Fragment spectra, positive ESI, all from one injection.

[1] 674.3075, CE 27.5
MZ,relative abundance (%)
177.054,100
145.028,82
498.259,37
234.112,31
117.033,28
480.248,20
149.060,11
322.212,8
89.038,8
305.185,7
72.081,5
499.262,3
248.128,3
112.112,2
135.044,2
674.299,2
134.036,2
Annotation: [M+H]+ of C37H43N3O9; best candidate, uncertain: N(1),N(5),N(10)-triferuloyl spermidine, COc1cc(C=CC(=O)NCCCCN(CCCNC(=O)C=Cc2ccc(O)c(OC)c2)C(=O)C=Cc2ccc(O)c(OC)c2)ccc1O. Class: Cinnamic acids and derivatives. (p = 0.52).
Ranked candidates for C37H43N3O9 [M+H]+: N(1),N(5),N(10)-triferuloyl spermidine, COc1cc(C=CC(=O)NCCCCN(CCCNC(=O)C=Cc2ccc(O)c(OC)c2)C(=O)C=Cc2ccc(O)c(OC)c2)ccc1O, p=0.52; COc1cc(C=CC(=O)C(CCCNCCCN)N(C(=O)C=Cc2ccc(O)c(OC)c2)C(=O)C=Cc2ccc(O)c(OC)c2)ccc1O, p=0.04; not listed, p=0.44
Fragment ions: m/z 674.299 C37H44N3O9+ precursor; m/z 498.259 C27H36N3O6+; m/z 480.248 C27H34N3O5+; m/z 322.212 C17H28N3O3+; m/z 305.185 C17H25N2O3+; m/z 234.112 C13H16NO3+; m/z 177.054 C10H9O3+; m/z 149.060 C9H9O2+; m/z 145.028 C9H5O2+; m/z 117.033 C8H5O+; m/z 89.038 C7H5+; m/z 72.081 C4H10N+

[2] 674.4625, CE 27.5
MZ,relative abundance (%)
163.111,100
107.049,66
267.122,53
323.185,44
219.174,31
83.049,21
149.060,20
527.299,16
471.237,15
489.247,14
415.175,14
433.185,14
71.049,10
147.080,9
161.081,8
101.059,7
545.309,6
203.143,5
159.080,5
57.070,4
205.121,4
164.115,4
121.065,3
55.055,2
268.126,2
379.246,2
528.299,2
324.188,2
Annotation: [M+NH4]+ of C39H60O8, probably CC(C)(C)c1cc(CCC(=O)OCC(CO)(CO)COC(=O)CCc2cc(C(C)(C)C)c(O)c(C(C)(C)C)c2)cc(C(C)(C)C)c1O. Class: Benzene and substituted derivatives. (p = 0.75).
Ranked candidates for C39H60O8 [M+NH4]+: CC(C)(C)c1cc(CCC(=O)OCC(CO)(CO)COC(=O)CCc2cc(C(C)(C)C)c(O)c(C(C)(C)C)c2)cc(C(C)(C)C)c1O, p=0.75; not listed, p=0.25
Fragment ions: m/z 545.309 C31H45O8+; m/z 489.247 C27H37O8+; m/z 433.185 C23H29O8+; m/z 323.185 C18H27O5+; m/z 267.122 C14H19O5+; m/z 219.174 C15H23O+ (piece *Cc1cc(C(C)(C)C)c(O)c(C(C)(C)C)c1); m/z 203.143 C14H19O+; m/z 163.111 C11H15O+; m/z 161.081 C7H13O4+; m/z 159.080 C11H11O+; m/z 149.060 C9H9O2+; m/z 147.080 C10H11O+; m/z 107.049 C7H7O+ hydroxybenzyl; m/z 101.059 C5H9O2+; m/z 83.049 C5H7O+; m/z 71.049 C4H7O+; m/z 57.070 C4H9+ (piece *C(C)(C)C)

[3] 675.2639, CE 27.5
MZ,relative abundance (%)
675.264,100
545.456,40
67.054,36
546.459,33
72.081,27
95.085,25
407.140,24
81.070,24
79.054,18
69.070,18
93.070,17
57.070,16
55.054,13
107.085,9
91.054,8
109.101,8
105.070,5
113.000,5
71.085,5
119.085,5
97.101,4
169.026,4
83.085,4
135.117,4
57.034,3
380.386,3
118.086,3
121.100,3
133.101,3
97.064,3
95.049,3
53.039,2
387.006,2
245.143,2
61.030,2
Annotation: Low-mass fragments fit 135.117 C10H15+, 133.101 C10H13+, 119.085 C9H11+, 118.086 C5H12NO2+, 109.101 C8H13+, 107.085 C8H11+, 105.070 C8H9+, 97.101 C7H13+, 95.085 C7H11+, 95.049 C6H7O+, 93.070 C7H9+, 91.054 C7H7+, 83.085 C6H11+, 81.070 C6H9+, 79.054 C6H7+, 72.081 C4H10N+, 71.085 C5H11+, 69.070 C5H9+, 67.054 C5H7+, 57.070 C4H9+, 57.034 C3H5O+, 55.054 C4H7+, 53.039 C4H5+.

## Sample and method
Organism listed for the study: Zea mays
Acquired on: Q Exactive
Project: Reference metabolome of Zea mays, several tissues, redundant spectra removed
